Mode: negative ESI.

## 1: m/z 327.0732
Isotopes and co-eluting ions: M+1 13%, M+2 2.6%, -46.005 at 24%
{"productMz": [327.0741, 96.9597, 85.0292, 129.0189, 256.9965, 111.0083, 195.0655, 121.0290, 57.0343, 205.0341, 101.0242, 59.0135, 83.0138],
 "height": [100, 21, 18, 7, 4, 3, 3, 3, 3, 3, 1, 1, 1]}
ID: Formula candidates: C11H19O9S-, score 0.62. Assuming C11H19O9S-: peaks explained: 256.9965 C6H9O9S-, 205.0341 C7H9O7-, 195.0655 C10H11O4-, 129.0189 C5H5O4-, 121.0290 C7H5O2-, 111.0083 C5H3O3-, 101.0242 C4H5O3-, 96.9597 HO4S-, 85.0292 C4H5O2-, 57.0343 C3H5O-. It comes off at 2.8 min. Collision energy 30.

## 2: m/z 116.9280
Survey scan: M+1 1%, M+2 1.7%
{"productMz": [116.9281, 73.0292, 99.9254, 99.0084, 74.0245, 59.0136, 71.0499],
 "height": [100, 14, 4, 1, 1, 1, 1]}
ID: No annotation. It comes off at 2.8 min. Collision energy 30.

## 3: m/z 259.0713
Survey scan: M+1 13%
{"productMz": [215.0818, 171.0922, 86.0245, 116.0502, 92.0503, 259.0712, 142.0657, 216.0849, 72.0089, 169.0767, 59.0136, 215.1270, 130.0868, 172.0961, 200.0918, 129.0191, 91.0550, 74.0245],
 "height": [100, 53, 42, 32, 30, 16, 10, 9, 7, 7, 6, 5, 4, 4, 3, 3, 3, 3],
 "ann": ["C12H11N2O2- loss of CO2", "C11H11N2- loss of C2O4", "C3H4NO2-", "C8H6N-", "C6H6N-", "C13H11N2O4- (precursor)", "C10H8N-", "", "C2H2NO2-", "C11H9N2- loss of C2H2O4", "C2H3O2-", "", "", "", "", "", "", ""]}
ID: Tentatively O=C(O)C1Cc2c([nH]c3ccccc23)C(C(=O)O)N1 (C13H12N2O4, [M-H]-). It comes off at 2.6 min. Collision energy 30.
Structure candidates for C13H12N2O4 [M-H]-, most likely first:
  O=C(O)C1Cc2c([nH]c3ccccc23)C(C(=O)O)N1 64%
  other 36%

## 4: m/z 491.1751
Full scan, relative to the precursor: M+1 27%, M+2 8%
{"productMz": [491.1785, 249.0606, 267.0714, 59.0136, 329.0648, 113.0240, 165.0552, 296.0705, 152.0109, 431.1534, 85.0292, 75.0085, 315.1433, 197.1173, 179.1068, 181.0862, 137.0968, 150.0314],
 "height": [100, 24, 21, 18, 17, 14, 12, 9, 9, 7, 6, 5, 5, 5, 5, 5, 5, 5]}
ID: Mass differences fit C2H4O2 to 431.1534, C6H8O6 to 315.1433. Fragments with one fitting formula: 137.0968 C9H13O-, 113.0240 C5H5O3-, 85.0292 C4H5O2-, 75.0085 C2H3O3-, 59.0136 C2H3O2-. Often a marker: 113.0240 (hexuronic acid or hexose fragment); isomers are possible. It comes off at 3.0 min. Collision energy 30.

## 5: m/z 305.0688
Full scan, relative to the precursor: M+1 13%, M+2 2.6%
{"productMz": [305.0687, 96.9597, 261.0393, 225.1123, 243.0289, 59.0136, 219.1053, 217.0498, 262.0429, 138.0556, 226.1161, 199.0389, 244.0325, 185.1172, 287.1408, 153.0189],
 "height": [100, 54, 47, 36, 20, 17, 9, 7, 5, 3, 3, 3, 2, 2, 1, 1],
 "ann": ["C12H17O7S- (precursor)", "HO4S-", "", "C12H17O4- loss of SO3", "", "C2H3O2-", "", "C12H9O4- loss of H8O3S", "", "", "", "C12H7O3-", "", "", "", ""]}
ID: C12H17O7S-; most likely C12H18O7S as [M-H]-. No structure assigned. A better scan would help confirm this. It comes off at 2.8 min. Collision energy 30.

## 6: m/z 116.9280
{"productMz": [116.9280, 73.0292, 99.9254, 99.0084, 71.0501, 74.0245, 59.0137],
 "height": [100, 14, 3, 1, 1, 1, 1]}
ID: Unknown. It comes off at 2.7 min. Collision energy 30.

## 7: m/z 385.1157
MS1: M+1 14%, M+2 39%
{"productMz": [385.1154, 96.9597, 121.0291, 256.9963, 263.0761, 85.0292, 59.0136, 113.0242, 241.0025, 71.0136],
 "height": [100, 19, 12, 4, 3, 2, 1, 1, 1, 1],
 "ann": ["C14H25O10S- (precursor)", "HO4S-", "C7H5O2-", "C6H9O9S-", "C10H15O8-", "C4H5O2-", "C2H3O2-", "C5H5O3-", "", ""]}
ID: Tentative composition C14H25O10S-. A better scan would help confirm this. It comes off at 2.8 min. Collision energy 30.
Structure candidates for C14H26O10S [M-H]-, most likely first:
  3,4-dihydroxy-6-octoxy-5-sulfooxyoxane-2-carboxylic acid, CCCCCCCCOC1OC(C(=O)O)C(O)C(O)C1OS(=O)(=O)O 8%
  CCCCCCCC(=O)C(O)C1OC(O)C(O)C(O)C1OS(=O)(=O)O 4%
  other 88%

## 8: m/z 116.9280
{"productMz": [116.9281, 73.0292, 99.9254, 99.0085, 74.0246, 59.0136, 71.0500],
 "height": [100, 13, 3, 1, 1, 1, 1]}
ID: Unassigned. It comes off at 2.6 min. Collision energy 30.

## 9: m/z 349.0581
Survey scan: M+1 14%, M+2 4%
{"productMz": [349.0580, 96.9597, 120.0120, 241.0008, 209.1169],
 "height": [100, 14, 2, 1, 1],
 "ann": ["C13H17O9S- (precursor)", "HO4S-", "", "C6H9O8S-", ""]}
ID: Tentative composition C13H17O9S-. It comes off at 2.8 min. Collision energy 30.

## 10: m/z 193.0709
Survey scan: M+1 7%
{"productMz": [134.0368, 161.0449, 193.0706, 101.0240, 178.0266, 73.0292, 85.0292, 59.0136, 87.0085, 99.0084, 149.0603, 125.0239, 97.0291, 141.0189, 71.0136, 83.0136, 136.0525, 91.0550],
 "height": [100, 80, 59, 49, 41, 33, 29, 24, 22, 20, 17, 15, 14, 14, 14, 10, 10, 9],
 "ann": ["", "C6H9O5- loss of CH4O", "C7H13O6- (precursor)", "C4H5O3- loss of C3H8O3", "", "C3H5O2-", "C4H5O2-", "C2H3O2-", "C3H3O3-", "C4H3O3- loss of C3H10O3", "", "C6H5O3- loss of CH8O3", "C5H5O2- loss of C2H8O4", "C6H5O4- loss of CH8O2", "C3H3O2-", "C4H3O2-", "", ""]}
ID: [M-H]- of C7H14O6; probably Quebrachitol, COC1C(O)C(O)C(O)C(O)C1O or a near isomer. Class: Organooxygen compounds. It comes off at 2.9 min. Collision energy 30.
Structure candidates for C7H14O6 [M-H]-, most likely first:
  Quebrachitol, COC1C(O)C(O)C(O)C(O)C1O 76%
  other 24%

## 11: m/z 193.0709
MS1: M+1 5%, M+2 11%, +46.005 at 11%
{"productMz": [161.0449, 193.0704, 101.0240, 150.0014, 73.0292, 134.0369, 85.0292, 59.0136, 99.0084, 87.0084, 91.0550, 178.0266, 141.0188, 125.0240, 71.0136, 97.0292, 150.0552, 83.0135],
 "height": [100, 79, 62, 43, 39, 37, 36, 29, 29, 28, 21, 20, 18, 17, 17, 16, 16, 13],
 "ann": ["C6H9O5- loss of CH4O", "C7H13O6- (precursor)", "C4H5O3- loss of C3H8O3", "", "C3H5O2-", "", "C4H5O2-", "C2H3O2-", "C4H3O3- loss of C3H10O3", "C3H3O3-", "", "", "C6H5O4- loss of CH8O2", "C6H5O3- loss of CH8O3", "C3H3O2-", "C5H5O2- loss of C2H8O4", "", "C4H3O2-"]}
ID: [M-H]- of C7H14O6; probably Quebrachitol, COC1C(O)C(O)C(O)C(O)C1O or a near isomer. Class: Organooxygen compounds. It comes off at 2.8 min. Collision energy 30.
Structure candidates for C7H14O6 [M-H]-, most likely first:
  Quebrachitol, COC1C(O)C(O)C(O)C(O)C1O 76%
  other 24%

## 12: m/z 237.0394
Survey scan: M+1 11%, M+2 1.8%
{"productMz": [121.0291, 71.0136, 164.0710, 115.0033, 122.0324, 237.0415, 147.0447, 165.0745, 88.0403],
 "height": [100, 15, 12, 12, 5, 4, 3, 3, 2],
 "ann": ["C7H5O2-", "C3H3O2-", "", "C4H3O4-", "", "C11H9O6- (precursor)", "", "", ""]}
ID: Tentatively 2-(benzoyloxy)butanedioic acid, O=C(O)CC(OC(=O)c1ccccc1)C(=O)O (C11H10O6, [M-H]-). Class: Benzene and substituted derivatives. It comes off at 2.9 min. Collision energy 30.
Structure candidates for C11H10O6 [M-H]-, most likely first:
  2-(benzoyloxy)butanedioic acid, O=C(O)CC(OC(=O)c1ccccc1)C(=O)O 68%
  other 32%

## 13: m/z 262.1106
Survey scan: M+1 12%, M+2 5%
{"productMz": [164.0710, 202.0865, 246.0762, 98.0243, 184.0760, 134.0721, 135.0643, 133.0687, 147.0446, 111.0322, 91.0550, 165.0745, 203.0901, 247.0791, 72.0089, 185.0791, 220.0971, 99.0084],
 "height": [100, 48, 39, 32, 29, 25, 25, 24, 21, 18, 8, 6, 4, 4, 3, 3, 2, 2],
 "ann": ["C9H10NO2- loss of C2H10O2S", "", "", "C4H4NO2-", "", "", "", "C6H13OS-", "C9H7O2-", "C5H5NO2-•", "C7H7-", "", "", "", "", "", "", ""]}
ID: The ion is C11H20NO4S-. Class: Carboxylic acids and derivatives. A better scan would help confirm this. It comes off at 2.9 min. Collision energy 30.

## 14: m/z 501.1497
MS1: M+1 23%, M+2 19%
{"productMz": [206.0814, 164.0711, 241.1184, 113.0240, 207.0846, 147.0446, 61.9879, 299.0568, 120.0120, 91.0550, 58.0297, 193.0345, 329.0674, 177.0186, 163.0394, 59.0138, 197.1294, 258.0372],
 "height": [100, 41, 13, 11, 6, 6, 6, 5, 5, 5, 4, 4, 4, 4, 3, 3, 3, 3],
 "ann": ["C11H12NO3-", "C9H10NO2-", "C11H17N2O4-", "C5H5O3-", "", "C9H7O2-", "", "", "", "C7H7-", "C2H4NO-", "C6H9O7-", "", "", "", "", "", ""]}
ID: The ion is C24H25N2O10-. A better scan would help confirm this. It comes off at 2.6 min. Collision energy 30.
Structure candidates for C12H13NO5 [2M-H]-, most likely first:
  n-carboxyacetyl-d-phenylalanine, O=C(O)CC(=O)NC(Cc1ccccc1)C(=O)O 30%
  2-acetamido-2-benzylpropanedioic acid, CC(=O)NC(Cc1ccccc1)(C(=O)O)C(=O)O 3%
  other 67%

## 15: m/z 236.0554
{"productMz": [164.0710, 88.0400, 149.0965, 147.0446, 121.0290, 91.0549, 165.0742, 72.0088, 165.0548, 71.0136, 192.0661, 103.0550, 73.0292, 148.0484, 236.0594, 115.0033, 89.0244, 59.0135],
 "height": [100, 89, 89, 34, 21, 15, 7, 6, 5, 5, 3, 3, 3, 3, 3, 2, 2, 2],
 "ann": ["C9H10NO2- loss of C2O3", "C3H6NO2-", "", "C9H7O2- loss of C2H3NO3", "C7H5O2-", "C7H7-", "", "C2H2NO2-", "C9H9O3- loss of C2HNO2", "C3H3O2-", "", "", "", "", "", "", "", ""]}
ID: Likely N-(carboxycarbonyl)-phenylalanine, O=C(O)C(=O)NC(Cc1ccccc1)C(=O)O (C11H11NO5, [M-H]-). Class: Carboxylic acids and derivatives. The spectrum may be mixed. It comes off at 3.1 min. Collision energy 30.
Structure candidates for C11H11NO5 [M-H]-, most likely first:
  N-(carboxycarbonyl)-phenylalanine, O=C(O)C(=O)NC(Cc1ccccc1)C(=O)O 74%
  other 26%

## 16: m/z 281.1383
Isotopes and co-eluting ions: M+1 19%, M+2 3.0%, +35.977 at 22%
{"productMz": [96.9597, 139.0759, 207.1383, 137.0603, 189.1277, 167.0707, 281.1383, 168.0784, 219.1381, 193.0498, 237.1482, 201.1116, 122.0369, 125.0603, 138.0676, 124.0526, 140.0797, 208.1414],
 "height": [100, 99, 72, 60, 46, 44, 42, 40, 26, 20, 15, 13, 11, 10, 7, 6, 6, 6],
 "ann": ["", "C8H11O2-", "C13H19O2- loss of C2H2O3", "C8H9O2-", "C13H17O- loss of C2H4O4", "C9H11O3-", "C15H21O5- (precursor)", "C9H12O3-•", "C14H19O2- loss of CH2O3", "C10H9O4- loss of C5H12O", "C14H21O3- loss of CO2", "C10H17O4- loss of C5H4O", "C7H6O2-•", "C7H9O2-", "", "", "", ""]}
ID: C15H21O5-; most likely C15H22O5 as [M-H]-. No structure assigned. It comes off at 2.9 min. Collision energy 30.
Structure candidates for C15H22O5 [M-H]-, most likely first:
  CC(C=CC1(O)C2(C)COC1(C)CC(O)C2)=CC(=O)O 31%
  other 69%

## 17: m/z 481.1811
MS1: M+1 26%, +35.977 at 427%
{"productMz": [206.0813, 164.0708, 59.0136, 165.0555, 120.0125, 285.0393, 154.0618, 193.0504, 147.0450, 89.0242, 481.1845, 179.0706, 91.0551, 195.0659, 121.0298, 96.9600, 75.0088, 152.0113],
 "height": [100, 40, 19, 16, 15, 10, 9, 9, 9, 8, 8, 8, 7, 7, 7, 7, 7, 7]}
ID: Tentative composition C21H34ClO10-. This ion alone may not settle the call. It comes off at 2.8 min. Collision energy 30.

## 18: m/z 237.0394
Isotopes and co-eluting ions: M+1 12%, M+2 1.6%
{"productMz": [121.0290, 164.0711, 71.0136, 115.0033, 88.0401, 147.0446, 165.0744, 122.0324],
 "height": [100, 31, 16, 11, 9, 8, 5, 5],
 "ann": ["C7H5O2-", "", "C3H3O2-", "C4H3O4-", "", "C9H7O2- loss of C2H2O4", "", ""]}
ID: Tentatively 2-(benzoyloxy)butanedioic acid, O=C(O)CC(OC(=O)c1ccccc1)C(=O)O (C11H10O6, [M-H]-). Class: Benzene and substituted derivatives. It comes off at 2.8 min. Collision energy 30.
Structure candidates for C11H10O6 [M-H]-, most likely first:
  2-(benzoyloxy)butanedioic acid, O=C(O)CC(OC(=O)c1ccccc1)C(=O)O 66%
  other 34%

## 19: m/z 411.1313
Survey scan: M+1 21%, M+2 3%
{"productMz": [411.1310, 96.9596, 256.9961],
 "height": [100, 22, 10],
 "ann": ["C16H27O10S- (precursor)", "HO4S-", "C6H9O9S-"]}
ID: C16H27O10S-; most likely C16H28O10S as [M-H]-. No structure assigned. It comes off at 3.3 min. Collision energy 30.

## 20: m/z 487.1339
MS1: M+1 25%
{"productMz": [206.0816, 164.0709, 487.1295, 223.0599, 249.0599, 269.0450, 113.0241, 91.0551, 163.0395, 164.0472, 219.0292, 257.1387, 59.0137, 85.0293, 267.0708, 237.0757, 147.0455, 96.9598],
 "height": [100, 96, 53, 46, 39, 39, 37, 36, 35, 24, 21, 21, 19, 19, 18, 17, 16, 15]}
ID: Formula candidates: C23H23N2O10-, score 0.69. The first would be C23H24N2O10 as [M-H]-. Assuming C23H23N2O10-: fragments: 269.0450 C15H9O5-, 267.0708 C9H15O9-, 249.0599 C9H13O8-, 237.0757 C12H13O5-, 223.0599 C11H11O5-, 219.0292 C11H7O5-, 206.0816 C11H12NO3-, 164.0709 C9H10NO2-, 163.0395 C9H7O3-, 147.0455 C9H7O2-, 113.0241 C5H5O3-, 91.0551 C7H7-, 85.0293 C4H5O2-, 59.0137 C2H3O2-. It comes off at 2.6 min. Collision energy 30.

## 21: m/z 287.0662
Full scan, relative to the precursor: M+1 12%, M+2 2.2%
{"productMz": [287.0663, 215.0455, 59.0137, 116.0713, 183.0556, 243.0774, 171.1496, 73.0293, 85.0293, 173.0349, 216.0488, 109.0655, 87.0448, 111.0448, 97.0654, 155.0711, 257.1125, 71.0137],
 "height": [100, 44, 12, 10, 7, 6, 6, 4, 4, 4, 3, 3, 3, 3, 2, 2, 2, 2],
 "ann": ["C14H11N2O5- (precursor)", "C11H7N2O3- loss of C3H4O2", "C2H3O2-", "", "C11H7N2O-", "C13H11N2O3- loss of CO2", "", "C3H5O2-", "C4H5O2-", "C9H5N2O2-", "", "", "", "C6H7O2-", "", "", "", "C3H3O2-"]}
ID: Tentative composition C14H11N2O5-. A better scan would help confirm this. It comes off at 2.8 min. Collision energy 30.

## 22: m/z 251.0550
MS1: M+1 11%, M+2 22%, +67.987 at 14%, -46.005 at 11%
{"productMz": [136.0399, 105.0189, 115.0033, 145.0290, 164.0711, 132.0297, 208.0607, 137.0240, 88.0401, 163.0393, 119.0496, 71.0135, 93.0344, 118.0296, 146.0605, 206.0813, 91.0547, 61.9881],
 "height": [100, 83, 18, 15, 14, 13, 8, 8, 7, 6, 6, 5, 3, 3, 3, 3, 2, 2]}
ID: The ion is C12H11O6-. Some main peaks are unassigned, so the spectrum may be mixed. It comes off at 2.8 min. Collision energy 30.

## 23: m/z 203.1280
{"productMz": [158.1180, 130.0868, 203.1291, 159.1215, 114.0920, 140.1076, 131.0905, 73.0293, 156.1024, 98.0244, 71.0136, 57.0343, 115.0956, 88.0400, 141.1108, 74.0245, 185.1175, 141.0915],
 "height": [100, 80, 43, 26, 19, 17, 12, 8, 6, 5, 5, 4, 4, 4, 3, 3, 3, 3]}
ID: Tentative composition C10H19O4-. The spectrum may be mixed. It comes off at 2.8 min. Collision energy 30.

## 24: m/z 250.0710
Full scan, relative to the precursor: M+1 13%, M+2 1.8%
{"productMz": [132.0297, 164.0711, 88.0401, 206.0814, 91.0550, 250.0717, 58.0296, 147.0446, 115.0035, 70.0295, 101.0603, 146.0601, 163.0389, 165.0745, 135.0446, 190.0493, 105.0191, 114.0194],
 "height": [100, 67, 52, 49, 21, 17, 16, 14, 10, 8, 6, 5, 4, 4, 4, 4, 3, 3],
 "ann": ["C4H6NO4-", "C9H10NO2- loss of C3H2O3", "C3H6NO2-", "C11H12NO3- loss of CO2", "C7H7-", "C12H12NO5- (precursor)", "C2H4NO-", "C9H7O2-", "C4H3O4-", "C3H4NO-", "", "C9H8NO-", "C9H7O3- loss of C3H5NO2", "", "", "", "", ""]}
ID: Tentatively Phenylacetylaspartic acid, O=C(O)CC(NC(=O)Cc1ccccc1)C(=O)O (C12H13NO5, [M-H]-). Class: Carboxylic acids and derivatives. It comes off at 2.7 min. Collision energy 30.
Structure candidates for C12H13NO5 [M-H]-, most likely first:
  Phenylacetylaspartic acid, O=C(O)CC(NC(=O)Cc1ccccc1)C(=O)O 52%
  other 48%

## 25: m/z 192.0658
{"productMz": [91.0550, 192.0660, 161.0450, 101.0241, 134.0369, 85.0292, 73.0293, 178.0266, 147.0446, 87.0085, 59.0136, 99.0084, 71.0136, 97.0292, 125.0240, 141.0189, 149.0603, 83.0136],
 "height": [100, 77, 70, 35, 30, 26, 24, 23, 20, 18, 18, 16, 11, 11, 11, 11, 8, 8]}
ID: Mass differences fit CH3NO to 147.0446. Fragments with one fitting formula: 125.0240 C6H5O3-, 101.0241 C4H5O3-, 99.0084 C4H3O3-, 97.0292 C5H5O2-, 91.0550 C7H7-, 87.0085 C3H3O3-, 85.0292 C4H5O2-, 83.0136 C4H3O2-, 73.0293 C3H5O2-, 71.0136 C3H3O2-, 59.0136 C2H3O2-. It comes off at 2.6 min. Collision energy 30.

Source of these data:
Species: Medicago sativa (alfalfa silage)
Instrument: Thermo Orbitrap Exploris 120
Preparation in this study: Freeze-dried silage extracted with methanol:acetonitrile:water (2:2:1) with internal standards, sonicated. Kinetex C18 UPLC, Orbitrap Exploris 120, positive and negative ESI, data-dependent MS/MS.
Material: alfalfa silage
Treatment: Lactiplantibacillus plantarum BX62 inoculation
Method: negative mode
Sample metadata: factor: BX62 inoculation; chromatography: Reversed phase; Phenomenex Kinetex HILIC (50 x 2.1 mm, 2.6 μm)
Title: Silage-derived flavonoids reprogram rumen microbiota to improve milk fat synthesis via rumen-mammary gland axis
